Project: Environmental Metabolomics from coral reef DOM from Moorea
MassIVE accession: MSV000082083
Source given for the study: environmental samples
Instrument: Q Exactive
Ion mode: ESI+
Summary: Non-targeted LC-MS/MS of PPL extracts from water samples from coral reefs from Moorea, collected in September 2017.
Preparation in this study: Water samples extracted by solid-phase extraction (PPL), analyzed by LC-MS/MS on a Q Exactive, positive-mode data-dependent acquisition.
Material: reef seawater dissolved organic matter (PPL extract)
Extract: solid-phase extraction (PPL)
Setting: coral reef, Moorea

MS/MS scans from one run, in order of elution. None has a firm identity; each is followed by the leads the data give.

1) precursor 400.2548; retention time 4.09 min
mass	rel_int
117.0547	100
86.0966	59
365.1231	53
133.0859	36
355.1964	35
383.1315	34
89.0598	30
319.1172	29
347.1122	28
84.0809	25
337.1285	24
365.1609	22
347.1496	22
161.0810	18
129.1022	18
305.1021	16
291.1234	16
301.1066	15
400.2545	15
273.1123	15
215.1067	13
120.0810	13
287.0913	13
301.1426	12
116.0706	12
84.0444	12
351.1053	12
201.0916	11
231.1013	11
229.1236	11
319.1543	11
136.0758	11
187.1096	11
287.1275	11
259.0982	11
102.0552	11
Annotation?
The ion is C17H38NO9+. This scan alone may not settle the call.

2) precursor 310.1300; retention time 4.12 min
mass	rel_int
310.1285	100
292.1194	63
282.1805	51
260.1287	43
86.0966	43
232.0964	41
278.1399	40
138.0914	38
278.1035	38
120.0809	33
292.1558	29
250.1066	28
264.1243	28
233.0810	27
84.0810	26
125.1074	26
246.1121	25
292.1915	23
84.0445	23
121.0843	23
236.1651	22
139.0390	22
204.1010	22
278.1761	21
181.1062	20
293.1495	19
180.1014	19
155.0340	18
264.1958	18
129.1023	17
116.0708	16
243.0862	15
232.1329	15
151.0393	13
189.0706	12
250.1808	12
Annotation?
Neutral losses: H2O to 292.1194, CH4O to 278.1035, CH2O2 to 264.1243. Fragments with one fitting formula: 155.0340 C7H7O4+, 139.0390 C7H7O3+, 138.0914 C8H12NO+, 129.1023 C6H13N2O+, 125.1074 C7H13N2+, 120.0809 C8H10N+, 116.0708 C5H10NO2+, 86.0966 C5H12N+, 84.0810 C5H10N+, 84.0445 C4H6NO+. Possible markers: 120.0809 (phenylalanine immonium), 86.0966 (leucine or isoleucine immonium), 84.0810 (lysine or pipecolate immonium).

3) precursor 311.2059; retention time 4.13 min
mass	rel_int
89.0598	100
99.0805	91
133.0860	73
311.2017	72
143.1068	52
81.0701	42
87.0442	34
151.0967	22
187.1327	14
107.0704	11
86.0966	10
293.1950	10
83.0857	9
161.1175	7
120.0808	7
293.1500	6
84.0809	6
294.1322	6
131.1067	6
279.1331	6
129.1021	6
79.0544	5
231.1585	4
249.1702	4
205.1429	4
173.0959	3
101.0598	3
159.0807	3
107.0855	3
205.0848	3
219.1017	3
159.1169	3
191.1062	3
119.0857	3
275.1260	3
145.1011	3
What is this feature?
Neutral losses: H2O to 293.1950. Fragments with one fitting formula: 161.1175 C8H17O3+, 151.0967 C6H15O4+, 143.1068 C8H15O2+, 133.0860 C6H13O3+, 131.1067 C7H15O2+, 129.1021 C6H13N2O+, 120.0808 C8H10N+, 107.0704 C4H11O3+, 99.0805 C6H11O+, 89.0598 C4H9O2+, 87.0442 C4H7O2+, 86.0966 C5H12N+, 84.0809 C5H10N+, 83.0857 C6H11+, 81.0701 C6H9+, 79.0544 C6H7+. Possible markers: 133.0860 (polyethylene glycol unit), 89.0598 (polyethylene glycol unit).

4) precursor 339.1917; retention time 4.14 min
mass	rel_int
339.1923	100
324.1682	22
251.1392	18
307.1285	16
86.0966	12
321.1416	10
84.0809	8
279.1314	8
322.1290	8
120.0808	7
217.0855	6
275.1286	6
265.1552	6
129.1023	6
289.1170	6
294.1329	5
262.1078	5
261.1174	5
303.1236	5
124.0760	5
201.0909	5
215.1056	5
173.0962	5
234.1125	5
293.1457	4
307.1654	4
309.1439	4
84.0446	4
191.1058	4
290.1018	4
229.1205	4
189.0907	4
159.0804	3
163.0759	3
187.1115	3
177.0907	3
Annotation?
Likely metal adduct ion.

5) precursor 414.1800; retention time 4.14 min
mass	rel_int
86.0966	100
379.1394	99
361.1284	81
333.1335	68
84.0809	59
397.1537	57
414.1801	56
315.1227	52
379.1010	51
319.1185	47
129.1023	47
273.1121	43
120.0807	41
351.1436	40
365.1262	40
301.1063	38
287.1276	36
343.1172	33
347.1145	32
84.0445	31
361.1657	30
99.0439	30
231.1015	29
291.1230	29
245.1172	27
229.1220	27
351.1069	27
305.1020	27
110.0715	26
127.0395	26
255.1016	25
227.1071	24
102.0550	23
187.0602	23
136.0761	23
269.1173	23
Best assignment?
Likely metal adduct ion.

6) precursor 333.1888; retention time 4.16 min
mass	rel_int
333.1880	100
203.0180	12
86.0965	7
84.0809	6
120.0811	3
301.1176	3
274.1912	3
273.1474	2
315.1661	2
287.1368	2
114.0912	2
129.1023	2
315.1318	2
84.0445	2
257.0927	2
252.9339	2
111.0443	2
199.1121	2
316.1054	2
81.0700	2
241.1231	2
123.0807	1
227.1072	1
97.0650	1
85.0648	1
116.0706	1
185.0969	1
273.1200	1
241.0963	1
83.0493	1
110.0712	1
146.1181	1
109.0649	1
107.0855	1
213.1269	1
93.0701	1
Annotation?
Fragments with one fitting formula: 146.1181 C7H16NO2+, 129.1023 C6H13N2O+, 123.0807 C8H11O+, 120.0811 C8H10N+, 116.0706 C5H10NO2+, 114.0912 C6H12NO+, 111.0443 C6H7O2+, 110.0712 C5H8N3+, 109.0649 C7H9O+, 107.0855 C8H11+, 97.0650 C6H9O+, 93.0701 C7H9+, 86.0965 C5H12N+, 85.0648 C5H9O+, 84.0809 C5H10N+, 84.0445 C4H6NO+, 83.0493 C5H7O+, 81.0700 C6H9+. Possible markers: 120.0811 (phenylalanine immonium), 86.0965 (leucine or isoleucine immonium), 84.0809 (lysine or pipecolate immonium).

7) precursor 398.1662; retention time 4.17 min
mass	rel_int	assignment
115.0391	100	C5H7O3+
187.0603	61	C8H11O5+
331.1025	13	C14H19O9+ loss of CH9NO2
181.0498	12	C9H9O4+
133.0497	10	C5H9O4+
127.0392	10	C6H7O3+
87.0443	7	C4H7O2+
139.0392	5	C7H7O3+
363.1468	4
199.0601	4	C9H11O5+
86.0966	4
101.0234	4	C4H5O3+
173.0447	4	C7H9O5+
381.1597	4
153.0548	4
121.0285	4
120.0810	4
345.1328	3
84.0810	3
129.1023	3
317.1385	3
366.1588	2
381.1175	2
363.1024	2
205.0706	2
97.0285	2
299.0735	2
84.0445	2
380.1323	2
320.1135	2
335.1121	2
95.0493	2
257.1177	2
136.0758	2
303.1230	2
335.1486	2
Best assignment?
C15H28NO11+; most likely C15H24O11 as [M+NH4]+. No structure assigned. This scan alone may not settle the call.

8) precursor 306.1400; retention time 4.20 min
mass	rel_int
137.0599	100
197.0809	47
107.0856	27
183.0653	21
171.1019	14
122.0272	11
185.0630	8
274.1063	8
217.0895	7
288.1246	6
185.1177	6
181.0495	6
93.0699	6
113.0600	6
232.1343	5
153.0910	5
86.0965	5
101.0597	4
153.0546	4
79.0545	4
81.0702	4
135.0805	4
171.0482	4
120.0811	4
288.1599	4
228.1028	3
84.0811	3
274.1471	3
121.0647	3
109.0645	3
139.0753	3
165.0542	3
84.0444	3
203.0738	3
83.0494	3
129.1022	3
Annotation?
Fragments with one fitting formula: 93.0699 C7H9+.
